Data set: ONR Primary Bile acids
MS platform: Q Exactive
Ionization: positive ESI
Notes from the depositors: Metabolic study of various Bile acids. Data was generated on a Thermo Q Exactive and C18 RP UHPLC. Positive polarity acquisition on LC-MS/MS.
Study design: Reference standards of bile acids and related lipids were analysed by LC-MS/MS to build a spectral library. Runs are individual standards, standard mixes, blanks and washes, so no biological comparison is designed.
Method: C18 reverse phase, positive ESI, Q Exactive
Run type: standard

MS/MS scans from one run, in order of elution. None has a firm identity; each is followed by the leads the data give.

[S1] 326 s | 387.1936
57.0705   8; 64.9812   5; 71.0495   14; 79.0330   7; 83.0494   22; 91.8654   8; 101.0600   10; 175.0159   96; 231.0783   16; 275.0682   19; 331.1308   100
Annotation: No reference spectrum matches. Candidate ion formulas, none certain: C19H32O6P+ (85% of fragment height). Mass differences fit C4H8 to 331.1308.

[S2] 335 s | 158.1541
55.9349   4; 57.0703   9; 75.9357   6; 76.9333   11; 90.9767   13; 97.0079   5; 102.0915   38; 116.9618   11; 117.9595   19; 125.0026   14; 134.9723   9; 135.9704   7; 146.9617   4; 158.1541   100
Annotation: C9H20NO+; most likely C9H19NO as [M+H]+. No structure assigned.

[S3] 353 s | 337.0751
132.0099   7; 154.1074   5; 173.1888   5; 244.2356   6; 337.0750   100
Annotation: [M+H]+ of C17H12N4O2S; a weak lead is Cc1ccc(NS(=O)(=O)c2cccc(C#N)c2)c2[nH]cc(C#N)c12 or something close to it.

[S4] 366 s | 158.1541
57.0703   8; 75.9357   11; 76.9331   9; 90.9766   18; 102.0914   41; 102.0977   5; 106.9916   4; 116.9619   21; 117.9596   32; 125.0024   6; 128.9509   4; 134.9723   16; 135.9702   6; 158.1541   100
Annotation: C9H20NO+; most likely C9H19NO as [M+H]+. No structure assigned.

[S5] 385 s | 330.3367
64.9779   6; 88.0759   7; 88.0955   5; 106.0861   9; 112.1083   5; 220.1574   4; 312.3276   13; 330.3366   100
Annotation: Ion formula C20H44NO2+; adduct and structure open.

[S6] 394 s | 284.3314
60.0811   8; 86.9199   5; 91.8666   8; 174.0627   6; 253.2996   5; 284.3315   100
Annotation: Ion formula C19H42N+; adduct and structure open.

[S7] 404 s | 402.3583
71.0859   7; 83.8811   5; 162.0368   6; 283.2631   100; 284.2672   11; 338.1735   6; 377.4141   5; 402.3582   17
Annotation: Ion formula probably C23H48NO4+. A better scan would help confirm this.
Peak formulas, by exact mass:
402.3582 C23H48NO4+ (precursor)
283.2631 C18H35O2+
71.0859 C5H11+

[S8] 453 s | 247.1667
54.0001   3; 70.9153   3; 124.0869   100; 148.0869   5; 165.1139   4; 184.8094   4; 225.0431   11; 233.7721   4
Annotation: Ion formula probably C12H19N6+.
Peak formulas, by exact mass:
148.0869 C8H10N3+ (C4H9N3 lost)
124.0869 C6H10N3+

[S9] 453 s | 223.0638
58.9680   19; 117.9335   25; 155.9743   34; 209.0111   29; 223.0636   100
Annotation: Reads as inorganic or metal-containing ion. A better scan would help confirm this.

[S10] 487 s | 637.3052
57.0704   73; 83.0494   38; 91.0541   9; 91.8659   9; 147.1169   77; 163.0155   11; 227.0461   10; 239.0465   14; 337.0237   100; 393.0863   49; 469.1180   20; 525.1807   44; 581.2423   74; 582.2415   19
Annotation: Ion formula probably C33H51O8P2+.
Peak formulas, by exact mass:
581.2423 C29H43O8P2+ (C4H8 lost)
525.1807 C25H35O8P2+
469.1180 C21H27O8P2+
393.0863 C15H23O8P2+
337.0237 C11H15O8P2+
239.0465 C11H12O4P+
227.0461 C10H12O4P+
163.0155 C5H8O4P+
147.1169 C11H15+
91.0541 C7H7+
83.0494 C5H7O+
57.0704 C4H9+
Chance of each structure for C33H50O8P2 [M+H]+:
0.49 CC(C)(C)c1ccc(OP2(=O)OCC3(CO2)COP(=O)(Oc2ccc(C(C)(C)C)cc2C(C)(C)C)OC3)c(C(C)(C)C)c1
0.51 none of these

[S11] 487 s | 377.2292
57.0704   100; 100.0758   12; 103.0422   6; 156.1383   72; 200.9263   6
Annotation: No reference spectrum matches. Candidate ion formulas, none certain: C17H33N2O7+ (91% of fragment height).

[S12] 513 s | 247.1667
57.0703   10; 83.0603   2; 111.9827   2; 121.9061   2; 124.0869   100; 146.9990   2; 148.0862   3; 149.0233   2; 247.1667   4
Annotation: Ion formula C12H19N6+; adduct and structure open. A better scan would help confirm this.
Peak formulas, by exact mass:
247.1667 C12H19N6+ (precursor)
124.0869 C6H10N3+
57.0703 C4H9+

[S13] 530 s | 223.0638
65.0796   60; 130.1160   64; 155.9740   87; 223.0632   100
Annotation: Reads as inorganic or metal-containing ion. A better scan would help confirm this.

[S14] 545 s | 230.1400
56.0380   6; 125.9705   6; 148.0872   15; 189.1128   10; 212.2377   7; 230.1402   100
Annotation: Ion formula C12H16N5+; adduct and structure open. A better scan would help confirm this.
Peak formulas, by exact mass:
230.1402 C12H16N5+ (precursor)
189.1128 C10H13N4+ (C2H3N lost)
148.0872 C8H10N3+ (C4H6N2 lost)

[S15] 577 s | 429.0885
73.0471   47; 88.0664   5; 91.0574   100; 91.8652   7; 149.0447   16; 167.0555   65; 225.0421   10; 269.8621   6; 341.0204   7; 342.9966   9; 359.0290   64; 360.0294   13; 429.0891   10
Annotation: Reads as siloxane background ion.

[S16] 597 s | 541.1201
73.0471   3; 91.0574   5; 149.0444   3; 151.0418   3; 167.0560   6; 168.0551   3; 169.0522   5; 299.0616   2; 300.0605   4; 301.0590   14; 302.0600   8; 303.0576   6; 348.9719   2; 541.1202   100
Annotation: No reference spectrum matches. Formula: undetermined.

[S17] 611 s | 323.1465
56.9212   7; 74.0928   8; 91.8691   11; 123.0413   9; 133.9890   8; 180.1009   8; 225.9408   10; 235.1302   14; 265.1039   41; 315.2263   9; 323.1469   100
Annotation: Ion formula probably C15H24NaO6+.
Peak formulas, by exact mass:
323.1469 C15H24NaO6+ (precursor)
265.1039 C12H18NaO5+ (C3H6O lost)
235.1302 C12H20NaO3+ (C3H4O3 lost)
123.0413 C5H8NaO2+

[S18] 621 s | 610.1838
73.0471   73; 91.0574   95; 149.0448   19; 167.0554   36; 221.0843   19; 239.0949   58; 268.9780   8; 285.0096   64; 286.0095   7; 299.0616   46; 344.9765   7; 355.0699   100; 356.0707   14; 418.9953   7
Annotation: Reads as siloxane background ion.

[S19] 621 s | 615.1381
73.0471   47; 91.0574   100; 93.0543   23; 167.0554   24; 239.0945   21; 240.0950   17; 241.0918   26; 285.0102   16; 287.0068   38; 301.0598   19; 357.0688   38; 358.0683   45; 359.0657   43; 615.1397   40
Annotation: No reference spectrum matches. Formula: undetermined.

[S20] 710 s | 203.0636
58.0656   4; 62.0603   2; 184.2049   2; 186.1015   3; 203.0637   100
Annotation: Ion formula probably C11H11N2S+.

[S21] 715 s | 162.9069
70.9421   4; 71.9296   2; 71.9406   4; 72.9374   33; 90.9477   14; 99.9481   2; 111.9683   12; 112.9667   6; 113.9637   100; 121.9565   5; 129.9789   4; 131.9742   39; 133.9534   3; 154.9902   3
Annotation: Reads as inorganic or metal-containing ion.

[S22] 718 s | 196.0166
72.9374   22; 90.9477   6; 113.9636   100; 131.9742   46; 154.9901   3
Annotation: Reads as inorganic or metal-containing ion.

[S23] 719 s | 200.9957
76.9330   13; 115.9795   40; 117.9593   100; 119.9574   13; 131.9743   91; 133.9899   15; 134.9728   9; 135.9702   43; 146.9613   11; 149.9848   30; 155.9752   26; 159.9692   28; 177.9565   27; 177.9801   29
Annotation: Reads as inorganic or metal-containing ion.

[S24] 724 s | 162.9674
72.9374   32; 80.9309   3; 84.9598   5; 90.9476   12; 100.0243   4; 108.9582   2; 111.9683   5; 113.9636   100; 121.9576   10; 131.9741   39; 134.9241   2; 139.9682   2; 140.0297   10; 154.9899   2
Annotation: Reads as inorganic or metal-containing ion.

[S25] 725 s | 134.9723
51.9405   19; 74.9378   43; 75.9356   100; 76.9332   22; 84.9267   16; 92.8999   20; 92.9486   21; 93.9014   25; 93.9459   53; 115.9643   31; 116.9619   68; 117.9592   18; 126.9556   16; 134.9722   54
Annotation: Reads as inorganic or metal-containing ion.

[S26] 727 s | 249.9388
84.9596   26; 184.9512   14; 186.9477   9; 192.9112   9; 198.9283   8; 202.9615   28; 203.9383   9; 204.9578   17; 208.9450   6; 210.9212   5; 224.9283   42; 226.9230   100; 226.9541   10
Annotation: Reads as inorganic or metal-containing ion.

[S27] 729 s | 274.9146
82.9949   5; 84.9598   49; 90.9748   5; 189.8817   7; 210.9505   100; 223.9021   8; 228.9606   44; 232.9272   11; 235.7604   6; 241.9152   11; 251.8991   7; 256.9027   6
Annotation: Reads as inorganic or metal-containing ion.

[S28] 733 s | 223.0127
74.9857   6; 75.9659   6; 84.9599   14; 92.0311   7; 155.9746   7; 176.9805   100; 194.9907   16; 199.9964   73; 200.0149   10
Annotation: Reads as metal adduct ion.

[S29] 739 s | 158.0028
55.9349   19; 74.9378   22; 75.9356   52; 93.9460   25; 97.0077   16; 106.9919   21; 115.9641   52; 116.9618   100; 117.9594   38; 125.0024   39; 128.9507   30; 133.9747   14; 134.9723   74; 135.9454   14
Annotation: Reads as inorganic or metal-containing ion.
